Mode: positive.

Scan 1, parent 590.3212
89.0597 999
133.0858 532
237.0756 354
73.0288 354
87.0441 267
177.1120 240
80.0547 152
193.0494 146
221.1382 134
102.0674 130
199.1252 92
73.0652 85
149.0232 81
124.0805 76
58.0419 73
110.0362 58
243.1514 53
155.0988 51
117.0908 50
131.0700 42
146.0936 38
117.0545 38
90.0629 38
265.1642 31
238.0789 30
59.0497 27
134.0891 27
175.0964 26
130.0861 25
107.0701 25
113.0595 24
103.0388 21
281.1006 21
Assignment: Fragments with one fitting formula: 117.0908 C6H13O2+, 89.0597 C4H9O2+, 87.0441 C4H7O2+, 73.0652 C4H9O+, 73.0288 C3H5O2+. Formula candidates: C30H50NNaO7P+ 0.14. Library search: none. The spectrum may be mixed. RT 642 s. CE 30.

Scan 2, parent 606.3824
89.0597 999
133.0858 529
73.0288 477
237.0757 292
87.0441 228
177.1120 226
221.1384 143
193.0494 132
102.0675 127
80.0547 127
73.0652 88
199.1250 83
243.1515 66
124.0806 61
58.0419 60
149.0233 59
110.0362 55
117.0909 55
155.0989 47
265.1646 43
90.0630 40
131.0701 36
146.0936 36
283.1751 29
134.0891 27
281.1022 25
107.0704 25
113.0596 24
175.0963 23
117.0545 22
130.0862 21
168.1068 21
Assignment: Fragments with one fitting formula: 117.0909 C6H13O2+, 89.0597 C4H9O2+, 87.0441 C4H7O2+, 73.0652 C4H9O+, 73.0288 C3H5O2+. Formula: undetermined. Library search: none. The spectrum may be mixed. RT 642 s. CE 30.

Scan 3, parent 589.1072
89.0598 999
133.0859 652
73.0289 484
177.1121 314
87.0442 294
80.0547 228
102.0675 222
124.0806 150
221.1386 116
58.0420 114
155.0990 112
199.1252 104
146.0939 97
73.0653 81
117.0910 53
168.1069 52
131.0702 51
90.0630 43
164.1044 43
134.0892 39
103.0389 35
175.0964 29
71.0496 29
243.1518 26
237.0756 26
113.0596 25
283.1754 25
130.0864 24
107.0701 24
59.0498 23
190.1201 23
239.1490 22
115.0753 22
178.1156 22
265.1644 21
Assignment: Fragments with one fitting formula: 131.0702 C6H11O3+, 117.0910 C6H13O2+, 89.0598 C4H9O2+, 87.0442 C4H7O2+, 73.0653 C4H9O+, 73.0289 C3H5O2+. Formula: undetermined. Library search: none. The spectrum may be mixed. RT 643 s. CE 30.

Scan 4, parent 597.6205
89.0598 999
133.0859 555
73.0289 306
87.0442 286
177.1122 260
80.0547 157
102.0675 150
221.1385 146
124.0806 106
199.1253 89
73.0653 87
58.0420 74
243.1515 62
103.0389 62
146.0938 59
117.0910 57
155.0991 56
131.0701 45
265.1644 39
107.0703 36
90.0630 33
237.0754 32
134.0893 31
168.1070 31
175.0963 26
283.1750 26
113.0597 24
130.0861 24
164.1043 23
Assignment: Fragments with one fitting formula: 117.0910 C6H13O2+, 103.0389 C4H7O3+, 89.0598 C4H9O2+, 87.0442 C4H7O2+, 73.0653 C4H9O+, 73.0289 C3H5O2+. Formula: undetermined. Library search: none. The spectrum may be mixed. RT 643 s. CE 30.

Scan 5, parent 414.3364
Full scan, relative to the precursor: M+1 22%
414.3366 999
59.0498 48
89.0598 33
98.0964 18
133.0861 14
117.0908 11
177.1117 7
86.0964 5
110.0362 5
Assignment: Fragments with one fitting formula: 117.0908 C6H13O2+, 98.0964 C6H12N+, 89.0598 C4H9O2+, 86.0964 C5H12N+, 59.0498 C3H7O+. Formula: undetermined. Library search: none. RT 644 s. CE 30.

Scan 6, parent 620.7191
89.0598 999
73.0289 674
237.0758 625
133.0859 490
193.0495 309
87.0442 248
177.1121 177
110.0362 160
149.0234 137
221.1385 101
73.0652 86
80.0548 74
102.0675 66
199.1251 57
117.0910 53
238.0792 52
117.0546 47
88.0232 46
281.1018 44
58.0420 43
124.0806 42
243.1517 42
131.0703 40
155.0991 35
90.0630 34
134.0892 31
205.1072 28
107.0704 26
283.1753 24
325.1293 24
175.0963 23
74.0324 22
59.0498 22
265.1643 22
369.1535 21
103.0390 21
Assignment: Fragments with one fitting formula: 117.0910 C6H13O2+, 89.0598 C4H9O2+, 87.0442 C4H7O2+, 73.0652 C4H9O+, 73.0289 C3H5O2+. Formula: undetermined. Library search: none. The spectrum may be mixed. RT 645 s. CE 30.

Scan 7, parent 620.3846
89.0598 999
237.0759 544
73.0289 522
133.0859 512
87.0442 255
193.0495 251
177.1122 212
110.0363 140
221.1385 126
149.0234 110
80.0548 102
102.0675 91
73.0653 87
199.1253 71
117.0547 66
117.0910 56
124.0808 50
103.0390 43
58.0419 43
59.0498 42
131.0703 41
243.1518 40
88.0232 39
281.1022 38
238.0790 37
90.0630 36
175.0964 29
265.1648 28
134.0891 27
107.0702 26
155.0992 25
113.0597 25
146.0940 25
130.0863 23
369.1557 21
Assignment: Best ion formula, uncertain: C27H58NO14+. Estimated probability 0.56. The spectrum may be mixed. RT 646 s. CE 30.
Chance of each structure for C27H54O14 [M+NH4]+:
  CCOC(=O)CCOCCOCCOCCOCCOCCOCCOCCOCCOCCOCCOCCO, p=39%
  not listed, p=61%
Fragment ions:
  59.0498: C3H7O+
  73.0289: C3H5O2+
  73.0653: C4H9O+
  87.0442: C4H7O2+
  89.0598: C4H9O2+
  103.0390: C4H7O3+
  110.0363: C6H6O2+•
  117.0547: C5H9O3+
  117.0910: C6H13O2+
  131.0703: C6H11O3+
  149.0234: C8H5O3+
  177.1122: C8H17O4+
  193.0495: C10H9O4+
  221.1385: C10H21O5+
  237.0759: C12H13O5+

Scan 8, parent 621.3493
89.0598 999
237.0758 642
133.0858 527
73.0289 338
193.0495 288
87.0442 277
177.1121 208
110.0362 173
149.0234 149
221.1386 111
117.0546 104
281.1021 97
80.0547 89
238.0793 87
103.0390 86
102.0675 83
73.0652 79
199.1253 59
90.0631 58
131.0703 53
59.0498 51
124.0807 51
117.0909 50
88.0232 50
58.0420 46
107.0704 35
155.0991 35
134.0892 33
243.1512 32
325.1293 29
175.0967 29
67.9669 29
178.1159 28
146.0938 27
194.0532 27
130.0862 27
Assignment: Fragments with one fitting formula: 131.0703 C6H11O3+, 117.0909 C6H13O2+, 117.0546 C5H9O3+, 103.0390 C4H7O3+, 89.0598 C4H9O2+, 87.0442 C4H7O2+, 73.0652 C4H9O+, 73.0289 C3H5O2+, 59.0498 C3H7O+. Formula candidates: C31H49N4O9+ 0.08. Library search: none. The spectrum may be mixed. RT 646 s. CE 30.

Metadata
Mass spectrometer: Thermo Scientific Q Exactive Plus
